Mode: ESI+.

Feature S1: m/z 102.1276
56.0497 Th / 2
57.0701 Th / 1 "C4H9+ (C2H7N lost)"
58.0652 Th / 8 "C3H8N+ (C3H8 lost)"
60.0445 Th / 1
72.0808 Th / 2 "C4H10N+ (C2H6 lost)"
74.0600 Th / 8
74.0964 Th / 13 "C4H12N+ (C2H4 lost)"
84.0443 Th / 1
85.0284 Th / 3
102.1277 Th / 100 "precursor"
Interpretation: Tentatively Triethylamine, CCN(CC)CC (C6H15N, [M+H]+). Likely class: Organonitrogen compounds. Retention time: 1037 s.
Ranked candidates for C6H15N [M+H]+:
  Triethylamine, CCN(CC)CC (56%)
  not listed (44%)

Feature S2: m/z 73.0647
53.0024 Th / 3
53.0388 Th / 3
55.0544 Th / 100 "C4H7+ (H2O lost)"
58.0414 Th / 3
73.0648 Th / 58 "precursor"
Interpretation: Ion C4H9O+, likely [M+H]+ of C4H8O; structure open. Retention time: 1036 s.
Ranked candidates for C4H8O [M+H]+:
  Butanone, CCC(C)=O (47%)
  2-methylpropanal, CC(C)C=O (11%)
  not listed (42%)

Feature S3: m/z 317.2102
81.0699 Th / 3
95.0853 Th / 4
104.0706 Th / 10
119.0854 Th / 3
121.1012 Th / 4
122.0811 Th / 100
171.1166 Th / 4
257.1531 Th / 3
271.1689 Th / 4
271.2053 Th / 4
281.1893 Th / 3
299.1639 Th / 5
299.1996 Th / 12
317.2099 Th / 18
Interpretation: Ion formula probably C20H29O3+. Some main peaks are unassigned, so the spectrum may be mixed. Retention time: 1035 s.

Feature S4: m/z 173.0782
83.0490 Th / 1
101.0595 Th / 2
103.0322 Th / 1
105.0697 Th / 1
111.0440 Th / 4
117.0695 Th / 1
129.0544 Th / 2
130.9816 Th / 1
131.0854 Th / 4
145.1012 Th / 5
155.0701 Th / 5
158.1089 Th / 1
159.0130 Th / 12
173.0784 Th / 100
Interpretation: Ion formula probably C6H14NaO4+. Another ion of the same compound would help confirm this. Retention time: 1059 s.

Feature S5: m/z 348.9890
59.0493 Th / 6 "C3H7O+"
62.9818 Th / 9
95.0856 Th / 6 "C7H11+"
107.0856 Th / 5 "C8H11+"
109.1011 Th / 6 "C8H13+"
121.1011 Th / 5 "C9H13+"
139.0155 Th / 57
196.9741 Th / 23
215.0235 Th / 11
272.9816 Th / 100
285.1843 Th / 8
313.1782 Th / 5
331.1891 Th / 9
348.9894 Th / 77 "precursor"
Interpretation: [M+Na]+ of C9H18Cl3O4P; probably Tris(1-chloro-2-propyl)phosphate, CC(CCl)OP(=O)(OC(C)CCl)OC(C)CCl or a near isomer. Likely class: Organic phosphoric acids and derivatives. Retention time: 1045 s.
Ranked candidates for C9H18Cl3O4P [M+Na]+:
  Tris(1-chloro-2-propyl)phosphate, CC(CCl)OP(=O)(OC(C)CCl)OC(C)CCl (36%)
  Tris(3-chloropropyl) phosphate, O=P(OCCCCl)(OCCCCl)OCCCCl (7%)
  Tris(2-chloropropyl) phosphate, CC(Cl)COP(=O)(OCC(C)Cl)OCC(C)Cl (5%)
  not listed (52%)

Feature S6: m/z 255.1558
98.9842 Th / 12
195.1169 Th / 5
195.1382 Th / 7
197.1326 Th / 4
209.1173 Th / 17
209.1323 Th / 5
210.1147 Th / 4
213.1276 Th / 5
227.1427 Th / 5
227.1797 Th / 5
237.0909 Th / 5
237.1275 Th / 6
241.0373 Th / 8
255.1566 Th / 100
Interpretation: No confident match or formula. Retention time: 1055 s.

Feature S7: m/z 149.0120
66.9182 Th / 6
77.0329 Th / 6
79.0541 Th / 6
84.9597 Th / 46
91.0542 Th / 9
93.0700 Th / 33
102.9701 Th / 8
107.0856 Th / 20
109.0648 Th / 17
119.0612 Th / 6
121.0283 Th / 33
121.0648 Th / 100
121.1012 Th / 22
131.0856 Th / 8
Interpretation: Unassigned. Retention time: 1055 s.

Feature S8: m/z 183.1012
81.0698 Th / 15 "C6H9+ (C4H6O3 lost)"
93.0698 Th / 16 "C7H9+ (C3H6O3 lost)"
95.0856 Th / 25 "C7H11+ (C3H4O3 lost)"
98.9841 Th / 100
99.0440 Th / 13 "C5H7O2+ (C5H8O lost)"
105.0334 Th / 74 "C7H5O+ (C3H10O2 lost)"
121.0647 Th / 35 "C8H9O+ (C2H6O2 lost)"
123.0803 Th / 21 "C8H11O+ (C2H4O2 lost)"
127.0155 Th / 95
137.0961 Th / 12 "C9H13O+ (CH2O2 lost)"
155.0469 Th / 37
155.0856 Th / 13
165.0913 Th / 25 "C10H13O2+ (H2O lost)"
183.1018 Th / 39 "precursor"
Interpretation: Ion C10H15O3+, likely [M+H]+ of C10H14O3; structure open. Retention time: 1057 s.

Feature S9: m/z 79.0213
61.0108 Th / 19 "C2H5S+ (H2O lost)"
62.0186 Th / 5
62.9900 Th / 2
63.9978 Th / 55
79.0212 Th / 100 "precursor"
Interpretation: C2H6OS, seen as [M+H]+; assigned to Dimethyl sulfoxide, C[S+](C)[O-]. Retention time: 1037 s.
Ranked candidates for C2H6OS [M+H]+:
  Dimethyl sulfoxide, C[S+](C)[O-] (90%)
  not listed (10%)

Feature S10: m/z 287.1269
97.0648 Th / 24 "C6H9O+ (C11H10O3 lost)"
109.0647 Th / 15 "C7H9O+ (C10H10O3 lost)"
145.1009 Th / 12 "C11H13+ (C6H6O4 lost)"
161.0594 Th / 13 "C10H9O2+ (C7H10O2 lost)"
209.0964 Th / 20 "C15H13O+ (C2H6O3 lost)"
213.1631 Th / 27
227.1420 Th / 18
237.0906 Th / 100 "C16H13O2+ (CH6O2 lost)"
241.1583 Th / 27
241.1944 Th / 13
259.1685 Th / 25
269.1538 Th / 46
269.1893 Th / 31
287.1256 Th / 47 "precursor"
Interpretation: Ion formula probably C17H19O4+. Retention time: 1041 s.
Ranked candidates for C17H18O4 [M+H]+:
  Trichorenin C, COC1C(O)CC2C(=O)c3c(ccc4c3CCC4=O)C21C (10%)
  not listed (90%)

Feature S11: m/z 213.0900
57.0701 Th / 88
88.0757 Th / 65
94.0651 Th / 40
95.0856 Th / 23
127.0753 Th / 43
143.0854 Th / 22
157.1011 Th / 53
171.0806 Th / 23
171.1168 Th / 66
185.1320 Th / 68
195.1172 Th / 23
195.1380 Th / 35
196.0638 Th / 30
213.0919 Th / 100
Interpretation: Ion formula probably C12H14NaO2+. Another ion of the same compound would help confirm this. Retention time: 1056 s.

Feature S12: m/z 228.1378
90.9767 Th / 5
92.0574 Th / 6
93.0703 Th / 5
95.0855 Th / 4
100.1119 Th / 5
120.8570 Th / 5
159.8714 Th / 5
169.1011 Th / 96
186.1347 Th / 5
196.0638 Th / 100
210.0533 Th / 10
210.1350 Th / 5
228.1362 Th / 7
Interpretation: Ion formula probably C15H18NO+. Retention time: 1056 s.

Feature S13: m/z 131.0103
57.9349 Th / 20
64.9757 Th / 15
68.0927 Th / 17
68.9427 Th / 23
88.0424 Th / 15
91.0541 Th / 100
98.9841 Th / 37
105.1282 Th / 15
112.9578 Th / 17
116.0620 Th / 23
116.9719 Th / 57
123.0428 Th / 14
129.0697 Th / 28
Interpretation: Likely inorganic or metal-containing ion. A better scan would help confirm this. Retention time: 1051 s.

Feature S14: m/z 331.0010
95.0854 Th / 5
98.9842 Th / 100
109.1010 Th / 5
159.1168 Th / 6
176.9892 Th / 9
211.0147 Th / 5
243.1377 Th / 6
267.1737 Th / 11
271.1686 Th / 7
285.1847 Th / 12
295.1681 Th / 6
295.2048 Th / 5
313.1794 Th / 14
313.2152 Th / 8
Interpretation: Low-mass fragments fit 95.0854 C7H11+. Retention time: 1055 s.

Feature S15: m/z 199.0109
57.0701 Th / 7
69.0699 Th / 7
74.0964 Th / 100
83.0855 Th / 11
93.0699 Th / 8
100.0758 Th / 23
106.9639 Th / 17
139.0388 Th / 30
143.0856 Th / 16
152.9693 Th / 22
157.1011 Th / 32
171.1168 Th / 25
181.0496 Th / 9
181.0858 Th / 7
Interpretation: Neutral losses: C2H6O to 152.9693. Retention time: 1055 s.

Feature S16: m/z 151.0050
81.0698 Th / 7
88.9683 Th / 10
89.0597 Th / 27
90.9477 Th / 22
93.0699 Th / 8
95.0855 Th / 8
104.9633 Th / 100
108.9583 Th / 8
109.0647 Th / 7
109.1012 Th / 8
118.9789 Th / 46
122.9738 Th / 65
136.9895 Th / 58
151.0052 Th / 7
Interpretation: Likely inorganic or metal-containing ion. Retention time: 1046 s.

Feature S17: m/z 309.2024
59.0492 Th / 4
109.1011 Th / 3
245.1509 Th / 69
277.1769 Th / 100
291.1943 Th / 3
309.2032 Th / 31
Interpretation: Candidate ion formulas, none certain: C13H29N2O6+ (75% of fragment height). Neutral losses: CH4O to 277.1769. Retention time: 1061 s.

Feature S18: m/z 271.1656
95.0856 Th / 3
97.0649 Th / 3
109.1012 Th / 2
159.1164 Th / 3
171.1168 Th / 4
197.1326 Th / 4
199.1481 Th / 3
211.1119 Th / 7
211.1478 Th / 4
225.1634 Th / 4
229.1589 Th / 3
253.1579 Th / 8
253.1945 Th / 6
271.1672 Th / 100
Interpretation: Low-mass fragments fit 159.1164 C12H15+, 109.1012 C8H13+, 95.0856 C7H11+. Retention time: 1057 s.

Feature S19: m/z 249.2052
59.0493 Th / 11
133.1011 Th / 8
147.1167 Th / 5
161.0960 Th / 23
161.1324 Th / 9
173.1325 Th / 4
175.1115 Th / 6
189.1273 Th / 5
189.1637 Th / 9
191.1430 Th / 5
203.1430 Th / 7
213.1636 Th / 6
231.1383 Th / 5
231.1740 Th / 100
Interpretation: Low-mass fragments fit 59.0493 C3H7O+. Retention time: 1050 s.

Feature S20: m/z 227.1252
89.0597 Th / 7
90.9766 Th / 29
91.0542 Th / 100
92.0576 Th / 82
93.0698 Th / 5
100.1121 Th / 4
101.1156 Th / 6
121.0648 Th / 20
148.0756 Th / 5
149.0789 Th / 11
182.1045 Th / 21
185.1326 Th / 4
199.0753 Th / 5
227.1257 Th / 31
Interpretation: The ion is C15H16NO+. The selected precursor is its M+1 isotope peak. Retention time: 1040 s.

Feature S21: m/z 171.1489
57.0700 Th / 7 "C4H9+ (C5H10N2O lost)"
69.0699 Th / 5 "C5H9+ (C4H10N2O lost)"
72.0443 Th / 16 "C3H6NO+ (C6H13N lost)"
73.0284 Th / 4
74.9309 Th / 3
83.0855 Th / 5 "C6H11+ (C3H8N2O lost)"
87.0440 Th / 3
89.0709 Th / 45 "C3H9N2O+ (C6H10 lost)"
129.0698 Th / 2
143.0855 Th / 8
153.0909 Th / 3
156.0934 Th / 6
157.0178 Th / 5
171.1492 Th / 100 "precursor"
Interpretation: Tentatively 3-Cyclohexyl-1,1-dimethylurea, CN(C)C(=O)NC1CCCCC1 or a related isomer (C9H18N2O, [M+H]+). Retention time: 1042 s.
Ranked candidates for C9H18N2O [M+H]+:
  3-Cyclohexyl-1,1-dimethylurea, CN(C)C(=O)NC1CCCCC1 (32%)
  not listed (68%)

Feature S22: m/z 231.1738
69.0699 Th / 7 "C5H9+ (C11H14O lost)"
133.1011 Th / 9 "C10H13+ (C6H10O lost)"
147.1167 Th / 5 "C11H15+ (C5H8O lost)"
161.0960 Th / 31 "C11H13O+ (C5H10 lost)"
161.1323 Th / 8 "C12H17+ (C4H6O lost)"
174.0540 Th / 21
175.0575 Th / 22
175.1117 Th / 10 "C12H15O+ (C4H8 lost)"
185.0961 Th / 10
185.1322 Th / 6 "C14H17+ (C2H6O lost)"
189.1273 Th / 5 "C13H17O+ (C3H6 lost)"
189.1636 Th / 6 "C14H21+ (C2H2O lost)"
213.1634 Th / 8 "C16H21+ (H2O lost)"
231.1740 Th / 100 "precursor"
Interpretation: Ion C16H23O+, likely [M+H-H2O]+ of C16H24O2; structure open. A better scan would help confirm this. Retention time: 1044 s.

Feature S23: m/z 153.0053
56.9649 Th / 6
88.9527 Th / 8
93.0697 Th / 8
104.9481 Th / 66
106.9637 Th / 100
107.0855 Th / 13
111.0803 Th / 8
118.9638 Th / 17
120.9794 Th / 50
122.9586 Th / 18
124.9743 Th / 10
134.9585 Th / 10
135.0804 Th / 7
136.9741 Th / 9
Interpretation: Likely inorganic or metal-containing ion. A better scan would help confirm this. Retention time: 1060 s.

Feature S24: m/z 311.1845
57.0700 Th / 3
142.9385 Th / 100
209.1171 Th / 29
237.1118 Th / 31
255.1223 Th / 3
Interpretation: Ion formula probably C17H27O5+. A better scan would help confirm this. Retention time: 1057 s.

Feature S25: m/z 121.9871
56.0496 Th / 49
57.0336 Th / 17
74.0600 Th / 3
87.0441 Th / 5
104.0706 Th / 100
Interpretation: Likely inorganic or metal-containing ion. A better scan would help confirm this. Retention time: 1059 s.

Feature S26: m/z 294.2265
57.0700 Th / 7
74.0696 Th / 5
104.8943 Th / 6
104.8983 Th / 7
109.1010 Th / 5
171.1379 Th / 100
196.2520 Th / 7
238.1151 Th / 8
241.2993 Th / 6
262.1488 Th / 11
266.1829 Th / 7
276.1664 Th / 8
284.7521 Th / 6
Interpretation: Low-mass fragments fit 109.1010 C8H13+, 57.0700 C4H9+. Retention time: 1061 s.

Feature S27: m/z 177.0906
59.0493 Th / 4 "C3H7O+ (C8H6O lost)"
95.0855 Th / 4 "C7H11+ (C4H2O2 lost)"
98.9841 Th / 53
107.0855 Th / 6 "C8H11+ (C3H2O2 lost)"
119.0855 Th / 46 "C9H11+ (C2H2O2 lost)"
121.1011 Th / 8 "C9H13+ (C2O2 lost)"
131.0854 Th / 5 "C10H11+ (CH2O2 lost)"
147.0804 Th / 41 "C10H11O+ (CH2O lost)"
149.0234 Th / 8
149.0596 Th / 30 "C9H9O2+ (C2H4 lost)"
149.0957 Th / 4 "C10H13O+ (CO lost)"
159.0805 Th / 4 "C11H11O+ (H2O lost)"
159.1167 Th / 7
177.0909 Th / 100 "precursor"
Interpretation: The ion is C11H13O2+. Retention time: 1047 s.

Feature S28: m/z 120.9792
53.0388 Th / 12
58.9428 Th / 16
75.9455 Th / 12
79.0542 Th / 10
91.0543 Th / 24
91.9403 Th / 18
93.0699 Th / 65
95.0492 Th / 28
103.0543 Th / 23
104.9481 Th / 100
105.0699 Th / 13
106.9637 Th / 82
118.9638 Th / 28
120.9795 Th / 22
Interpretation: Likely nickel adduct ion: NiC2H7O2+. Retention time: 1061 s.

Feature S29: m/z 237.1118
81.0699 Th / 15 "C6H9+ (C7H8O4 lost)"
93.0699 Th / 11 "C7H9+ (C6H8O4 lost)"
95.0855 Th / 14 "C7H11+ (C6H6O4 lost)"
109.0648 Th / 21 "C7H9O+ (C6H8O3 lost)"
109.1012 Th / 91 "C8H13+ (C5H4O4 lost)"
111.0804 Th / 39 "C7H11O+ (C6H6O3 lost)"
121.1012 Th / 13 "C9H13+ (C4H4O4 lost)"
123.1168 Th / 15 "C9H15+ (C4H2O4 lost)"
135.0804 Th / 12 "C9H11O+ (C4H6O3 lost)"
135.1168 Th / 20 "C10H15+ (C3H2O4 lost)"
161.1324 Th / 10
163.1117 Th / 13 "C11H15O+ (C2H2O3 lost)"
201.1637 Th / 25
219.1741 Th / 100
Interpretation: The ion is C13H17O4+. A better scan would help confirm this. Retention time: 1053 s.

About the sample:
Instrument: Q Exactive HF
Preparation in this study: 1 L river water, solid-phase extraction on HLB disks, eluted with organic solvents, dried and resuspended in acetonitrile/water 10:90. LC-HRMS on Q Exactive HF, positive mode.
Material: river surface water
Extract: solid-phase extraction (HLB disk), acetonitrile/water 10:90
Setting: river, Luxembourg monitoring
Method: LC-HRMS Q Exactive HF, positive mode
Study: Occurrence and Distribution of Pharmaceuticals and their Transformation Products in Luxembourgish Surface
